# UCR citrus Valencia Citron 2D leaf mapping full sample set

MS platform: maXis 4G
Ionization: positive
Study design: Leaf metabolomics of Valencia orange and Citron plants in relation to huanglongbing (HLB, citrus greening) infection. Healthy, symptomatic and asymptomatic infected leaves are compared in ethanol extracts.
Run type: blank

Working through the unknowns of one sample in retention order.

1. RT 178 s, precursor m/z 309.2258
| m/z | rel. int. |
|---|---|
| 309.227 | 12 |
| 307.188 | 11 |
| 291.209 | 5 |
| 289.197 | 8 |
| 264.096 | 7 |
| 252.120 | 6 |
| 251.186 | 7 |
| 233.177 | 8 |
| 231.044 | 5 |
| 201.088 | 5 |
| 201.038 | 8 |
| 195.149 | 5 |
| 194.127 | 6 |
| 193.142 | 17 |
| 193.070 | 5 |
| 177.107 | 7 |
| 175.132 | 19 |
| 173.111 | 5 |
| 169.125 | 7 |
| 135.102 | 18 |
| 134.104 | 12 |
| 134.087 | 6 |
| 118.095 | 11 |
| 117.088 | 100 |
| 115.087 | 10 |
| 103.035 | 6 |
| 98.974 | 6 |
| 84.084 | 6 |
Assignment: Ion formula C15H33O6+; adduct and structure open. This scan alone may not settle the call. Much of the strong signal is not assigned to this ion.

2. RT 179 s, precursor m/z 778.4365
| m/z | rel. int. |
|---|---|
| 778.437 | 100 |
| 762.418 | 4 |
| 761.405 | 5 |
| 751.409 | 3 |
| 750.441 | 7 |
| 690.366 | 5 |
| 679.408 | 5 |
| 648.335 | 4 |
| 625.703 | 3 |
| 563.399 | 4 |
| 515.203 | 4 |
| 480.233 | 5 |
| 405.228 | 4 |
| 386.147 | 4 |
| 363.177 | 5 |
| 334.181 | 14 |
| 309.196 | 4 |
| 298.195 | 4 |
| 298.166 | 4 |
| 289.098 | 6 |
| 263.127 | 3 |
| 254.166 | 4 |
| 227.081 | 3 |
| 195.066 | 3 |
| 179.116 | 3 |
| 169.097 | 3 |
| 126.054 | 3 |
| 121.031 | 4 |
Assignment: Neutral losses: NH3 to 761.405, CO to 750.441. No formula scored well. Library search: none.

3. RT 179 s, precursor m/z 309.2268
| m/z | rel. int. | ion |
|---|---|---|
| 309.223 | 19 | precursor |
| 307.188 | 3 |  |
| 281.117 | 3 |  |
| 271.199 | 5 |  |
| 255.145 | 3 |  |
| 254.147 | 4 |  |
| 245.117 | 3 |  |
| 233.181 | 6 |  |
| 231.157 | 4 |  |
| 202.154 | 3 |  |
| 193.143 | 9 | C9H21O4+ (loss of C6H12O2) |
| 191.104 | 2 |  |
| 176.131 | 2 |  |
| 175.130 | 32 |  |
| 166.113 | 2 |  |
| 156.092 | 3 |  |
| 147.113 | 4 |  |
| 125.058 | 2 |  |
| 118.092 | 5 |  |
| 117.090 | 100 | C6H13O2+ (loss of C9H20O4) |
| 115.074 | 15 | C6H11O2+ (loss of C9H22O4) |
| 111.034 | 3 |  |
| 101.083 | 2 |  |
| 99.078 | 3 |  |
| 97.063 | 6 |  |
| 89.059 | 3 |  |
| 81.067 | 3 |  |
Assignment: C15H33O6+; most likely C15H32O6 as [M+H]+. No structure assigned. This scan alone may not settle the call. (p = 0.73).
Possible structures for C15H32O6 [M+H]+ (probability): PPG (5), CC(O)COC(C)COC(C)COC(C)COC(C)CO, p=0.16; CC(O)COC(C)COCC(C)OCC(C)OCC(C)O, p=0.04; other, p=0.80

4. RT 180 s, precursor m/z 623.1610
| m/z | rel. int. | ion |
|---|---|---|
| 620.332 | 6 |  |
| 587.168 | 3 |  |
| 543.157 | 4 |  |
| 466.704 | 3 |  |
| 379.093 | 4 | C25H15O4+ |
| 377.063 | 4 |  |
| 372.043 | 3 |  |
| 355.052 | 3 |  |
| 323.270 | 3 |  |
| 318.066 | 20 |  |
| 317.066 | 100 | C16H13O7+ |
| 311.143 | 4 |  |
| 302.042 | 5 |  |
| 290.089 | 3 |  |
| 286.050 | 3 |  |
| 285.040 | 4 |  |
| 271.077 | 6 |  |
| 246.052 | 4 |  |
| 228.045 | 3 |  |
| 218.056 | 4 |  |
| 207.064 | 7 | C11H11O4+ |
| 178.060 | 3 |  |
| 145.047 | 7 |  |
| 127.109 | 3 |  |
| 127.038 | 13 | C6H7O3+ |
| 104.045 | 4 |  |
| 97.024 | 4 |  |
| 85.028 | 9 | C4H5O2+ |
Assignment: Tentatively COc1cc(-c2oc3cc(O)cc(O)c3c(=O)c2OC2OC(COC(=O)CC(C)(O)CC(=O)O)C(O)C(O)C2O)ccc1O or a related isomer (C28H30O16, [M+H]+). (p = 0.52).
Possible structures for C28H30O16 [M+H]+ (probability): COc1cc(-c2oc3cc(O)cc(O)c3c(=O)c2OC2OC(COC(=O)CC(C)(O)CC(=O)O)C(O)C(O)C2O)ccc1O, p=0.52; other, p=0.48

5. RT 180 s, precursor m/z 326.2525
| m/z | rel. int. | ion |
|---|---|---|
| 324.229 | 6 |  |
| 324.161 | 7 |  |
| 323.667 | 8 |  |
| 309.227 | 100 | C15H33O6+ (loss of NH3) |
| 308.225 | 9 |  |
| 302.074 | 6 |  |
| 290.201 | 6 |  |
| 289.196 | 12 |  |
| 251.192 | 9 |  |
| 233.164 | 10 |  |
| 223.152 | 5 | C10H23O5+ (loss of C5H13NO) |
| 205.148 | 10 |  |
| 195.142 | 6 |  |
| 194.143 | 6 |  |
| 175.133 | 61 | C9H19O3+ (loss of C6H17NO3) |
| 175.105 | 7 |  |
| 173.082 | 11 |  |
| 168.093 | 6 |  |
| 160.081 | 8 |  |
| 149.055 | 7 |  |
| 133.081 | 6 |  |
| 117.090 | 91 | C6H13O2+ |
| 117.058 | 9 |  |
| 115.072 | 24 |  |
| 104.078 | 10 |  |
| 99.077 | 7 |  |
| 97.024 | 10 |  |
| 75.042 | 8 |  |
Assignment: Tentatively PPG (5), CC(O)COC(C)COC(C)COC(C)COC(C)CO or a related isomer (C15H32O6, [M+NH4]+). Class: Organooxygen compounds. This scan alone may not settle the call. (p = 0.53).
Possible structures for C15H32O6 [M+NH4]+ (probability): PPG (5), CC(O)COC(C)COC(C)COC(C)COC(C)CO, p=0.30; OCCCOCCCOCCCOCCCOCCCO, p=0.20; CC(O)COCC(C)OCC(C)OCC(C)OCC(C)O (in silico), p=0.05; CC(O)COC(C)COCC(C)OCC(C)OCC(C)O, p=0.04; CC(O)COCC(C)OC(C)COCC(C)OC(C)CO, p=0.03; other, p=0.38

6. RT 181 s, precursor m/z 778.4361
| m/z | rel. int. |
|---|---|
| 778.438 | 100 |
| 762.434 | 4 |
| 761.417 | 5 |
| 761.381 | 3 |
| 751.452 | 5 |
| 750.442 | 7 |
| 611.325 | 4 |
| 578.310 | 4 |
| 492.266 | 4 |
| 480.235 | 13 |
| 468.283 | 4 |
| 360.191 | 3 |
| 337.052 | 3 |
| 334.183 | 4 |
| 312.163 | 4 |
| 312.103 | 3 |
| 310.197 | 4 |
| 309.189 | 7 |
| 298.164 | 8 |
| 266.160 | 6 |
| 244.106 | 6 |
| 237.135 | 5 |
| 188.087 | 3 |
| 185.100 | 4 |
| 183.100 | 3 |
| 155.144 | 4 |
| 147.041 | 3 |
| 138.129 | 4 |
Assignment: Neutral losses: CO to 750.442. By mass alone: 155.144 C10H19O+. No formula scored well. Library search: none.

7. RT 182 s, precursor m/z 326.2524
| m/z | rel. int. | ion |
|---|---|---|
| 310.221 | 7 | C14H32NO6+ (loss of CH4) |
| 309.227 | 90 | C15H33O6+ (loss of NH3) |
| 289.221 | 10 |  |
| 253.143 | 5 |  |
| 251.183 | 11 | C12H27O5+ (loss of C3H9NO) |
| 241.142 | 3 |  |
| 239.035 | 4 |  |
| 233.176 | 19 | C12H25O4+ (loss of C3H11NO2) |
| 221.109 | 6 |  |
| 209.008 | 4 |  |
| 193.140 | 14 |  |
| 191.125 | 7 |  |
| 175.162 | 4 |  |
| 175.133 | 35 | C9H19O3+ (loss of C6H17NO3) |
| 173.114 | 5 |  |
| 171.119 | 4 |  |
| 167.149 | 5 |  |
| 158.117 | 3 |  |
| 153.103 | 4 |  |
| 135.093 | 5 |  |
| 118.090 | 3 |  |
| 117.090 | 100 | C6H13O2+ |
| 116.080 | 5 |  |
| 115.075 | 20 | C6H11O2+ |
| 99.079 | 6 |  |
| 97.064 | 4 |  |
| 87.078 | 4 |  |
| 81.066 | 5 |  |
Assignment: C15H36NO6+; most likely C15H32O6 as [M+NH4]+. No structure assigned. Class: Organooxygen compounds. This scan alone may not settle the call. (p = 0.91).
Possible structures for C15H32O6 [M+NH4]+ (probability): OCCCOCCCOCCCOCCCOCCCO, p=0.30; PPG (5), CC(O)COC(C)COC(C)COC(C)COC(C)CO, p=0.08; other, p=0.62

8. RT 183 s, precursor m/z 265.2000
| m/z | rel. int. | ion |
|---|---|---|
| 265.201 | 35 | precursor |
| 249.059 | 5 |  |
| 247.135 | 6 |  |
| 246.102 | 5 |  |
| 242.046 | 5 |  |
| 235.109 | 6 |  |
| 233.179 | 7 |  |
| 233.066 | 4 |  |
| 227.149 | 4 |  |
| 225.104 | 5 |  |
| 207.157 | 10 |  |
| 184.074 | 5 |  |
| 175.128 | 12 |  |
| 174.127 | 8 |  |
| 174.092 | 10 |  |
| 149.115 | 5 |  |
| 131.102 | 11 |  |
| 118.092 | 23 |  |
| 117.090 | 100 | C6H13O2+ (loss of C7H16O3) |
| 101.021 | 9 |  |
| 79.053 | 5 | C6H7+ (loss of C7H22O5) |
Assignment: C13H29O5+; most likely C13H28O5 as [M+H]+. No structure assigned. This scan alone may not settle the call. (p = 0.92).
Possible structures for C13H28O5 [M+H]+ (probability): 3-[3-[3-(3-methoxypropoxy)propoxy]propoxy]propan-1-ol, COCCCOCCCOCCCOCCCO, p=0.09; 2-[2-[2-(2-methoxypropoxy)propoxy]propoxy]propan-1-ol, COC(C)COC(C)COC(C)COC(C)CO, p=0.08; COCC(C)OCC(C)OCC(C)OCC(C)O, p=0.05; other, p=0.78

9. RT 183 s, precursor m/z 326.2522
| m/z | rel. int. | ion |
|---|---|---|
| 310.238 | 7 |  |
| 309.226 | 100 | C15H33O6+ (loss of NH3) |
| 307.207 | 3 |  |
| 292.022 | 4 |  |
| 290.205 | 3 |  |
| 289.198 | 9 |  |
| 251.186 | 12 | C12H27O5+ (loss of C3H9NO) |
| 234.181 | 4 |  |
| 233.169 | 8 |  |
| 221.119 | 5 |  |
| 193.143 | 14 | C9H21O4+ (loss of C6H15NO2) |
| 193.122 | 4 |  |
| 175.131 | 75 | C9H19O3+ (loss of C6H17NO3) |
| 174.085 | 6 |  |
| 173.124 | 4 |  |
| 173.083 | 12 |  |
| 157.096 | 5 |  |
| 154.057 | 3 |  |
| 150.084 | 3 |  |
| 135.100 | 5 | C6H15O3+ (loss of C9H21NO3) |
| 133.052 | 4 |  |
| 117.089 | 89 |  |
| 115.144 | 5 |  |
| 115.075 | 8 | C6H11O2+ |
| 115.056 | 4 |  |
| 107.083 | 4 |  |
| 101.094 | 7 |  |
| 99.080 | 15 | C6H11O+ |
Assignment: C15H36NO6+; most likely C15H32O6 as [M+NH4]+. No structure assigned. Class: Organooxygen compounds. This scan alone may not settle the call. (p = 0.92).
Possible structures for C15H32O6 [M+NH4]+ (probability): OCCCOCCCOCCCOCCCOCCCO, p=0.31; PPG (5), CC(O)COC(C)COC(C)COC(C)COC(C)CO, p=0.12; CC(O)COCC(C)OC(C)COCC(C)OC(C)CO, p=0.04; other, p=0.53

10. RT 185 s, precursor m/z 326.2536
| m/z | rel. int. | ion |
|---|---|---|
| 324.217 | 7 |  |
| 317.024 | 5 |  |
| 310.216 | 10 |  |
| 310.097 | 3 |  |
| 309.227 | 100 | C15H33O6+ (loss of NH3) |
| 309.174 | 4 |  |
| 307.179 | 7 |  |
| 253.076 | 6 |  |
| 251.184 | 6 | C12H27O5+ (loss of C3H9NO) |
| 240.093 | 10 |  |
| 231.167 | 10 |  |
| 226.118 | 6 |  |
| 198.155 | 8 |  |
| 197.137 | 5 |  |
| 193.141 | 25 | C9H21O4+ (loss of C6H15NO2) |
| 177.066 | 4 |  |
| 176.145 | 9 |  |
| 175.129 | 16 |  |
| 174.124 | 16 |  |
| 166.084 | 5 |  |
| 161.097 | 5 |  |
| 135.105 | 12 |  |
| 118.095 | 10 |  |
| 117.089 | 75 |  |
| 115.074 | 20 | C6H11O2+ |
| 77.056 | 7 |  |
Assignment: C15H36NO6+; most likely C15H32O6 as [M+NH4]+. No structure assigned. Class: Organooxygen compounds. This scan alone may not settle the call. (p = 0.92).
Possible structures for C15H32O6 [M+NH4]+ (probability): OCCCOCCCOCCCOCCCOCCCO, p=0.31; PPG (5), CC(O)COC(C)COC(C)COC(C)COC(C)CO, p=0.12; CC(O)COCC(C)OC(C)COCC(C)OC(C)CO, p=0.04; other, p=0.53

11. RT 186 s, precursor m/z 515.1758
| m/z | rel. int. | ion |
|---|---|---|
| 513.193 | 11 |  |
| 513.096 | 86 |  |
| 494.265 | 12 |  |
| 394.118 | 10 |  |
| 393.103 | 87 | C15H21O12+ (loss of C8H10O) |
| 376.096 | 11 |  |
| 375.096 | 75 |  |
| 357.083 | 16 | C15H17O10+ (loss of C8H14O3) |
| 291.068 | 51 | C11H15O9+ |
| 284.134 | 11 |  |
| 273.064 | 41 |  |
| 253.072 | 21 | C12H13O6+ |
| 231.049 | 50 | C9H11O7+ |
| 229.068 | 63 |  |
| 213.034 | 47 |  |
| 201.050 | 12 |  |
| 195.067 | 13 |  |
| 192.074 | 11 |  |
| 187.060 | 11 | C8H11O5+ |
| 177.054 | 34 | C10H9O3+ |
| 163.059 | 17 | C6H11O5+ |
| 145.049 | 41 | C6H9O4+ |
| 145.030 | 15 |  |
| 127.038 | 100 | C6H7O3+ |
| 109.027 | 34 | C6H5O2+ |
| 105.018 | 17 | C3H5O4+ |
| 97.026 | 10 |  |
| 85.028 | 65 | C4H5O2+ |
Assignment: C23H31O13+; most likely C23H30O13 as [M+H]+. No structure assigned. (p = 0.75)

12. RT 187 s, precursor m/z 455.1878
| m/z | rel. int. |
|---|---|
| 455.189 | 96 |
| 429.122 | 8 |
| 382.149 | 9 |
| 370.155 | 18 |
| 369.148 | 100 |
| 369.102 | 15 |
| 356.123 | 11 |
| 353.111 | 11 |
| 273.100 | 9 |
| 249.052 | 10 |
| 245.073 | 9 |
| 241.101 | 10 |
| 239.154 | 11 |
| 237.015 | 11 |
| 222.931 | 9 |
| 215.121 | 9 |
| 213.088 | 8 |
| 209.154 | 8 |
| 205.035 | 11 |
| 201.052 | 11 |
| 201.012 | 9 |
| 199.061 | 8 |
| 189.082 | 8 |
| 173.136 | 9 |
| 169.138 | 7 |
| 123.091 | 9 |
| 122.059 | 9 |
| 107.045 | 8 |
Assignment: Ranked ion formulas (unconfirmed): C17H31N2O12+ (87% of fragment height). The first would be C17H30N2O12 as [M+H]+. Assuming C17H31N2O12+: fragment formulas: 369.148 C13H25N2O10+, 369.102 C13H21O12+, 249.052 C16H9O3+, 241.101 C7H17N2O7+, 239.154 C16H19N2+, 237.015 C9H5N2O6+, 213.088 C9H13N2O4+, 209.154 C13H21O2+, 205.035 C7H9O7+, 201.052 C7H9N2O5+, 201.012 C6H5N2O6+, 123.091 C7H11N2+, 122.059 C7H8NO+, 107.045 C2H7N2O3+. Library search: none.

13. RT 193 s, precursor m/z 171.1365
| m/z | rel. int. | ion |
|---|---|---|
| 171.136 | 5 | precursor |
| 160.096 | 15 |  |
| 159.064 | 7 |  |
| 158.057 | 10 |  |
| 155.139 | 18 |  |
| 153.128 | 100 | C10H17O+ (loss of H2O) |
| 149.043 | 12 |  |
| 135.118 | 18 |  |
| 130.009 | 11 |  |
| 111.115 | 12 |  |
| 109.098 | 66 |  |
| 107.084 | 16 | C8H11+ (loss of C2H8O2) |
| 95.085 | 53 | C7H11+ (loss of C3H8O2) |
| 93.069 | 11 | C7H9+ (loss of C3H10O2) |
Assignment: C10H19O2+; most likely C10H18O2 as [M+H]+. No structure assigned. This scan alone may not settle the call. (p = 0.93)

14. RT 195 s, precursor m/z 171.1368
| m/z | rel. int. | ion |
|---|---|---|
| 171.135 | 34 |  |
| 154.131 | 11 |  |
| 153.126 | 100 | C10H17O+ (loss of H2O) |
| 136.122 | 9 |  |
| 135.113 | 8 |  |
| 125.096 | 6 | C8H13O+ (loss of C2H6O) |
| 125.034 | 5 |  |
| 111.116 | 7 | C8H15+ (loss of C2H4O2) |
| 111.077 | 8 |  |
| 110.104 | 4 |  |
| 109.101 | 38 | C8H13+ (loss of C2H6O2) |
| 107.082 | 6 |  |
| 96.090 | 9 |  |
| 95.084 | 7 |  |
| 93.067 | 6 |  |
| 81.068 | 8 | C6H9+ (loss of C4H10O2) |
Assignment: Tentatively delta-Decalactone, CCCCCC1CCCC(=O)O1 or a related isomer (C10H18O2, [M+H]+). This scan alone may not settle the call. (p = 0.50).
Possible structures for C10H18O2 [M+H]+ (probability): delta-Decalactone, CCCCCC1CCCC(=O)O1, p=0.35; gamma-Decalactone, CCCCCCC1CCC(=O)O1, p=0.05; other, p=0.60

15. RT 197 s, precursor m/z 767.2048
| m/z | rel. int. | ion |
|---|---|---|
| 767.202 | 5 | precursor |
| 516.654 | 3 |  |
| 461.110 | 3 |  |
| 433.137 | 8 |  |
| 415.122 | 4 |  |
| 397.108 | 4 |  |
| 359.076 | 4 | C18H15O8+ |
| 319.088 | 3 |  |
| 318.068 | 13 |  |
| 317.066 | 100 | C16H13O7+ |
| 307.094 | 7 | C19H15O4+ |
| 302.041 | 7 |  |
| 289.090 | 9 | C12H17O8+ |
| 279.080 | 3 |  |
| 274.043 | 4 |  |
| 271.082 | 16 | C12H15O7+ |
| 253.066 | 4 |  |
| 205.068 | 4 |  |
| 187.057 | 7 |  |
| 163.052 | 6 |  |
| 145.045 | 12 |  |
| 127.037 | 18 | C6H7O3+ |
| 114.057 | 3 |  |
| 109.026 | 3 |  |
| 103.036 | 13 |  |
| 97.024 | 8 |  |
| 95.084 | 5 |  |
| 85.026 | 11 |  |
Assignment: C34H39O20+; most likely C34H38O20 as [M+H]+. No structure assigned. (p = 0.84).
Possible structures for C34H38O20 [M+H]+ (probability): COc1cc(-c2oc3cc(O)cc(O)c3c(=O)c2OC2OC(COC(=O)CC(C)(O)CC(=O)O)C(O)C(O)C2OC2OC(C)C(=O)C(O)C2O)ccc1O (in silico), p=0.11; other, p=0.89

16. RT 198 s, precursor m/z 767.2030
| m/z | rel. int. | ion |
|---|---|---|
| 767.196 | 4 | precursor |
| 737.172 | 2 |  |
| 518.612 | 2 |  |
| 452.154 | 2 |  |
| 451.149 | 4 |  |
| 433.129 | 6 |  |
| 359.074 | 3 |  |
| 349.113 | 4 | C14H21O10+ |
| 319.064 | 2 |  |
| 318.068 | 17 |  |
| 317.063 | 100 | C16H13O7+ |
| 307.101 | 7 | C12H19O9+ |
| 302.037 | 3 |  |
| 290.087 | 2 |  |
| 289.091 | 9 | C12H17O8+ |
| 285.041 | 2 |  |
| 271.081 | 12 | C12H15O7+ |
| 253.070 | 2 |  |
| 207.071 | 2 |  |
| 205.063 | 2 |  |
| 187.059 | 11 | C8H11O5+ |
| 163.057 | 2 |  |
| 145.048 | 16 | C6H9O4+ |
| 127.037 | 16 |  |
| 103.037 | 6 |  |
| 99.042 | 4 |  |
| 97.027 | 5 | C5H5O2+ |
| 85.027 | 2 |  |
Assignment: C34H39O20+; most likely C34H38O20 as [M+H]+. No structure assigned. (p = 0.86).
Possible structures for C34H38O20 [M+H]+ (probability): COc1cc(-c2oc3cc(O)cc(O)c3c(=O)c2OC2OC(COC(=O)CC(C)(O)CC(=O)O)C(O)C(O)C2OC2OC(C)C(=O)C(O)C2O)ccc1O (in silico), p=0.11; other, p=0.89

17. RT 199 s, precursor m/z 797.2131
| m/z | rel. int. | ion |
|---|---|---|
| 433.133 | 9 | C18H25O12+ |
| 349.085 | 6 |  |
| 348.079 | 8 |  |
| 347.078 | 100 | C17H15O8+ |
| 347.006 | 5 | C8H11O15+ |
| 333.051 | 5 |  |
| 332.054 | 21 |  |
| 331.043 | 7 | C16H11O8+ |
| 315.115 | 4 |  |
| 289.089 | 6 | C12H17O8+ |
| 289.029 | 7 |  |
| 256.093 | 4 |  |
| 205.068 | 9 |  |
| 188.036 | 4 |  |
| 187.056 | 10 |  |
| 181.078 | 4 |  |
| 177.054 | 4 |  |
| 163.061 | 4 |  |
| 162.015 | 4 |  |
| 157.072 | 5 |  |
| 147.113 | 4 |  |
| 146.056 | 4 |  |
| 145.098 | 4 |  |
| 145.048 | 11 |  |
| 127.039 | 15 | C6H7O3+ |
| 109.026 | 6 |  |
| 103.036 | 11 |  |
| 97.026 | 10 |  |
Assignment: C35H41O21+; most likely C35H40O21 as [M+H]+. No structure assigned. (p = 0.85)

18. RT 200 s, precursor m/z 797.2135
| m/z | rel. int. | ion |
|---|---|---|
| 634.820 | 3 |  |
| 529.201 | 3 |  |
| 433.143 | 3 |  |
| 400.752 | 3 |  |
| 352.170 | 3 |  |
| 349.124 | 3 |  |
| 349.081 | 7 |  |
| 348.080 | 18 |  |
| 347.076 | 100 | C17H15O8+ |
| 333.041 | 6 |  |
| 332.050 | 16 |  |
| 307.101 | 5 | C12H19O9+ |
| 303.044 | 4 |  |
| 289.089 | 10 | C12H17O8+ |
| 272.083 | 5 |  |
| 271.081 | 17 | C12H15O7+ |
| 205.067 | 4 |  |
| 190.074 | 3 |  |
| 187.057 | 8 |  |
| 151.069 | 4 |  |
| 145.046 | 12 |  |
| 127.036 | 25 |  |
| 109.026 | 6 |  |
| 103.033 | 3 |  |
| 99.042 | 7 |  |
| 97.025 | 7 |  |
| 85.027 | 16 | C4H5O2+ |
| 81.030 | 6 |  |
Assignment: C35H41O21+; most likely C35H40O21 as [M+H]+. No structure assigned. (p = 0.86)

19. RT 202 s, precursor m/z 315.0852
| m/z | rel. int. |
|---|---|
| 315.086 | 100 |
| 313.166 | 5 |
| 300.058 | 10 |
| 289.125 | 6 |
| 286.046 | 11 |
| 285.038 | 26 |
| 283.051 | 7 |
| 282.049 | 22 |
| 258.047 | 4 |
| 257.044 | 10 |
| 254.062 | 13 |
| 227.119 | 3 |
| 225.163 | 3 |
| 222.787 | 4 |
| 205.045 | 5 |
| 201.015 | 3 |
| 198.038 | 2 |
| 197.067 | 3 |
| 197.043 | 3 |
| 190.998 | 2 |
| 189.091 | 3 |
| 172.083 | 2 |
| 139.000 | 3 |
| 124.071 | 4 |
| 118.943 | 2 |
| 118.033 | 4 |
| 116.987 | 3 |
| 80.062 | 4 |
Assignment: C17H15O6+; most likely C17H14O6 as [M+H]+. No structure assigned.
